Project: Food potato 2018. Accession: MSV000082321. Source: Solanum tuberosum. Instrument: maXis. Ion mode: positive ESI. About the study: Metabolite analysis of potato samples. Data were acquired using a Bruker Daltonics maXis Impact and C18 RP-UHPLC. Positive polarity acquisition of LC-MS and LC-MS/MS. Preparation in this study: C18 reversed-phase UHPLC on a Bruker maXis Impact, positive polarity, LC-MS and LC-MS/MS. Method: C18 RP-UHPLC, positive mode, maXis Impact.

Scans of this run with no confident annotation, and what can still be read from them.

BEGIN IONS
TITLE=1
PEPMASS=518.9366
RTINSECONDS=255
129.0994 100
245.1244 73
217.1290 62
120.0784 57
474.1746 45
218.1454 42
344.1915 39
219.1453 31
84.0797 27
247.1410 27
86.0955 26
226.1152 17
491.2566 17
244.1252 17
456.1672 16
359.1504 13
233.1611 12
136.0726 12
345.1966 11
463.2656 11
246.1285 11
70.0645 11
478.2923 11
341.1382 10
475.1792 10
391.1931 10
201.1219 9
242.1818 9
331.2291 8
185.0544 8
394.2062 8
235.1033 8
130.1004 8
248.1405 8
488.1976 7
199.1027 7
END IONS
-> Fragments with one fitting formula: 86.0955 C5H12N+, 84.0797 C5H10N+, 70.0645 C4H8N+. Commonly read as 86.0955 (leucine or isoleucine immonium), 84.0797 (lysine or pipecolate immonium), though other structures fit.

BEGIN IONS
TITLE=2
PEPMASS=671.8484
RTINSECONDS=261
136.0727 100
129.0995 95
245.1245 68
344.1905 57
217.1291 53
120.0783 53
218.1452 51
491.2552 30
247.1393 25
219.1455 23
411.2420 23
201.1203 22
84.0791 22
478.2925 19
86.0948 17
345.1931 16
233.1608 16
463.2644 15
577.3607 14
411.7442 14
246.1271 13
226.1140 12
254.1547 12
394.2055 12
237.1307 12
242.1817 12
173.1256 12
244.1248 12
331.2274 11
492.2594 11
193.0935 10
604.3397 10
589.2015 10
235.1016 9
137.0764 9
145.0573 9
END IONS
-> Fragments with one fitting formula: 86.0948 C5H12N+, 84.0791 C5H10N+. Commonly read as 86.0948 (leucine or isoleucine immonium), 84.0791 (lysine or pipecolate immonium), though other structures fit.

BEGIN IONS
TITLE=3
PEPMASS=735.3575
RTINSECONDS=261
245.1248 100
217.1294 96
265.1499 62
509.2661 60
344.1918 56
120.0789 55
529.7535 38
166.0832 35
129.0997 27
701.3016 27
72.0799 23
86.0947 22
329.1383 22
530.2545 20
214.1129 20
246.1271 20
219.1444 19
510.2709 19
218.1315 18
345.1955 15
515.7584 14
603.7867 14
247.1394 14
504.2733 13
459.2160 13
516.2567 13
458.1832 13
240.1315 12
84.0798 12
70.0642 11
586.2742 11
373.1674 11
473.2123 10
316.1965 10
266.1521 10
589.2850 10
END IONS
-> Fragments with one fitting formula: 86.0947 C5H12N+, 84.0798 C5H10N+, 72.0799 C4H10N+, 70.0642 C4H8N+. Commonly read as 86.0947 (leucine or isoleucine immonium), though other structures fit.

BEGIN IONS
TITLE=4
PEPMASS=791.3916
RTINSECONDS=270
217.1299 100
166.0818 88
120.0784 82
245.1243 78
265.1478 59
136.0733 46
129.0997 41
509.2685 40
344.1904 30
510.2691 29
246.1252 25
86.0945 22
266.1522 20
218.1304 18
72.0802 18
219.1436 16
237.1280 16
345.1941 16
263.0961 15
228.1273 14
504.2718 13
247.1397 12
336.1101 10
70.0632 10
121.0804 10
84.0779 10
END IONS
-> Fragments with one fitting formula: 86.0945 C5H12N+, 72.0802 C4H10N+, 70.0632 C4H8N+. Commonly read as 86.0945 (leucine or isoleucine immonium), though other structures fit.

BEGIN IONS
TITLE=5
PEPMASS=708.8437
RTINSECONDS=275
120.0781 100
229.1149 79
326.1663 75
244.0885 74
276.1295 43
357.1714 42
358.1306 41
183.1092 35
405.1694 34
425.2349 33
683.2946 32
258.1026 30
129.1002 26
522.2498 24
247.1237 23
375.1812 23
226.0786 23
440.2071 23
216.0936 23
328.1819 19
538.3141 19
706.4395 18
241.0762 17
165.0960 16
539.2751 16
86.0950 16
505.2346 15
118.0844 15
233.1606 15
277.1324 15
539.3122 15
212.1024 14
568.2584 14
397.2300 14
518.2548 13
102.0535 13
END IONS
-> Fragments with one fitting formula: 118.0844 C5H12NO2+, 102.0535 C4H8NO2+, 86.0950 C5H12N+. Commonly read as 86.0950 (leucine or isoleucine immonium), though other structures fit.

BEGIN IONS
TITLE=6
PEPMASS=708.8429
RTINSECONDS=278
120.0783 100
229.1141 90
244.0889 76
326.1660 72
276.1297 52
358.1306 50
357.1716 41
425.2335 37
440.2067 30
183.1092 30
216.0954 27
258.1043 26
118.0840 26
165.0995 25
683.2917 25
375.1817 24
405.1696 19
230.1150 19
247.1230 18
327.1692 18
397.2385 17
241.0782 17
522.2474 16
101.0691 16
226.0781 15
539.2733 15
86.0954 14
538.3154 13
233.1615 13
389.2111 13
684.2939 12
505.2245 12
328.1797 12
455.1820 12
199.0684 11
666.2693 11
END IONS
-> Fragments with one fitting formula: 118.0840 C5H12NO2+, 101.0691 C4H9N2O+, 86.0954 C5H12N+.

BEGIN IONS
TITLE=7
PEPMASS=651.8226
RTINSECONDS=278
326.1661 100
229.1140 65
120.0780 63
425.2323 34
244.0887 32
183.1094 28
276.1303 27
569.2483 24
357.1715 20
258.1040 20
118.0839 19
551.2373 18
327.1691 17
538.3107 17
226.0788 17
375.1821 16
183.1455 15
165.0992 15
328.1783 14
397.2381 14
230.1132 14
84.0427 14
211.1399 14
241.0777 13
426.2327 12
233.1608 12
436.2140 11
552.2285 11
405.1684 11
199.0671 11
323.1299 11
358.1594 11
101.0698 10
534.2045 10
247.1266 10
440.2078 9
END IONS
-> Fragments with one fitting formula: 118.0839 C5H12NO2+, 101.0698 C4H9N2O+.

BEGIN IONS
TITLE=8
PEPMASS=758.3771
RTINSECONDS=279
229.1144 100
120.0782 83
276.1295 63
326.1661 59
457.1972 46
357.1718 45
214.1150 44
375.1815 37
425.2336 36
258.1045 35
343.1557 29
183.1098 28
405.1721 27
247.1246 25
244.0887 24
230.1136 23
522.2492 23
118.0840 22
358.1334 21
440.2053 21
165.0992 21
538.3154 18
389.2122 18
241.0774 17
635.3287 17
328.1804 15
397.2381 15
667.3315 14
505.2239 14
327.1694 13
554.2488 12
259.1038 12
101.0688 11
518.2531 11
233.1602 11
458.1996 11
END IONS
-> Fragments with one fitting formula: 118.0840 C5H12NO2+, 101.0688 C4H9N2O+.

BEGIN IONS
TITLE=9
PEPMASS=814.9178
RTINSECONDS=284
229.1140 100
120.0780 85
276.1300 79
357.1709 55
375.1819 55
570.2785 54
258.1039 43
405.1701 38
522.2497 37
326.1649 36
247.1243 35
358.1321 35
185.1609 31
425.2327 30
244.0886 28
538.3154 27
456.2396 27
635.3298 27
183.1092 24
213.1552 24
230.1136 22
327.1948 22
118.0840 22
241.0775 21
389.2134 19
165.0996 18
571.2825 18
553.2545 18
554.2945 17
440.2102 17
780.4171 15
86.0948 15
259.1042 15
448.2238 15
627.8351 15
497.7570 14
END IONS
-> Fragments with one fitting formula: 118.0840 C5H12NO2+, 86.0948 C5H12N+. Commonly read as 86.0948 (leucine or isoleucine immonium), though other structures fit.

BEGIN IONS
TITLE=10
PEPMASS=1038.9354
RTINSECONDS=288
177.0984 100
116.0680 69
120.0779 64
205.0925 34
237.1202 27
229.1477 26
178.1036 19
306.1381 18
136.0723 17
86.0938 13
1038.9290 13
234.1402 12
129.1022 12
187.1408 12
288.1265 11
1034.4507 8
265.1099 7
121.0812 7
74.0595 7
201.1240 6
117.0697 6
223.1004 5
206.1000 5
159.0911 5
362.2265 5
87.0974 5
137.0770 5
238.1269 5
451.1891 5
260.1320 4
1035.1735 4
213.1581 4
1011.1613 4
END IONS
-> Fragments with one fitting formula: 74.0595 C3H8NO+.

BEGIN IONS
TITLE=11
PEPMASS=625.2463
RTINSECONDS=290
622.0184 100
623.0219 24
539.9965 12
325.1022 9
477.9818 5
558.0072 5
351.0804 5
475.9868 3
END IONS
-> Composition C36H37N2O8+; not identified further. A better scan would help confirm this. Much of the strong signal is not assigned to this ion.

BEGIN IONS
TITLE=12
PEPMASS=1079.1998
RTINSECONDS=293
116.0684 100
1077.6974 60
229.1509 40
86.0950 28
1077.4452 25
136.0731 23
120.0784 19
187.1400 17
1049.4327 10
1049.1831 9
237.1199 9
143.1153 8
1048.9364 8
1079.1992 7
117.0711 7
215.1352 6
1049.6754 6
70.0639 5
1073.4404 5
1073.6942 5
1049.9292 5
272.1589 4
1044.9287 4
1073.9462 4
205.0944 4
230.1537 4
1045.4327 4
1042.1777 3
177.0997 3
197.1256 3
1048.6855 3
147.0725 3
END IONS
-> Fragments with one fitting formula: 116.0684 C5H10NO2+, 86.0950 C5H12N+, 70.0639 C4H8N+. Commonly read as 86.0950 (leucine or isoleucine immonium), though other structures fit.

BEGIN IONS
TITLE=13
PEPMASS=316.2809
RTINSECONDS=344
280.2591 100 C18H34NO+
298.2689 59 C18H36NO2+
250.2493 29 C17H32N+
60.0448 26 C2H6NO+
95.0841 23 C7H11+
81.0684 22 C6H9+
262.2487 21 C18H32N+
316.2792 18 C18H38NO3+ (precursor)
93.0689 17 C7H9+
281.2648 14
109.0982 12
105.0671 11
119.0826 11
133.1000 11 C10H13+
110.0983 11
121.0979 10
299.2727 9
135.1166 9 C10H15+
112.0751 9 C6H10NO+
107.0825 8
123.1132 7
79.0515 7
236.2331 7 C16H30N+
83.0836 7 C6H11+
94.0639 7 C6H8N+
147.1163 7 C11H15+
136.9291 6
80.0488 6 C5H6N+
82.0656 6 C5H8N+
67.0552 6
242.2455 6 C15H32NO+
122.0938 6
96.0790 5 C6H10N+
98.0583 5 C5H8NO+
149.0580 5
263.2523 5
END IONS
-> Best ion formula, uncertain: C18H38NO3+.

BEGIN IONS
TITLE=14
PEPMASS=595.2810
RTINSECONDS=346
335.2543 100 C21H35O3+
336.2573 31
155.0075 11
261.2165 10
135.1144 7 C10H15+
335.0697 7 C9H20O11P+
98.9833 7 H4O4P+
261.0342 6 C6H14O9P+
121.0997 6 C9H13+
173.0181 5 C3H10O6P+
95.0842 4 C7H11+
149.1304 4 C11H17+
93.0686 4 C7H9+
133.0988 4
107.0844 4
147.1143 3
119.0837 3
END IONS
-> Probably LPI 18:3, C27H47O12P, as [M+H]+.

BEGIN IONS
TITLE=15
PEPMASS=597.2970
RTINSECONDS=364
337.2690 100 C21H37O3+
338.2715 35
155.0049 11
263.2324 8 C18H31O+
109.0998 5 C8H13+
173.0198 5 C3H10O6P+
133.1026 4
END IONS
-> Tentatively the lipid LPI 18:2 (C27H49O12P, [M+H]+).

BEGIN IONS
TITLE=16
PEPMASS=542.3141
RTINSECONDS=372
146.9789 100
337.2705 79
483.2416 71 C23H41NaO7P+
542.3137 31 C26H50NNaO7P+ (precursor)
484.2454 22
338.2719 19
359.2513 8 C21H36NaO3+
240.0921 6
95.0838 5
337.2041 4
133.0977 4
104.1043 4
86.0968 4
109.0985 4
164.9904 3
121.0985 3
END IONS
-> Best ion formula, uncertain: C26H50NNaO7P+.
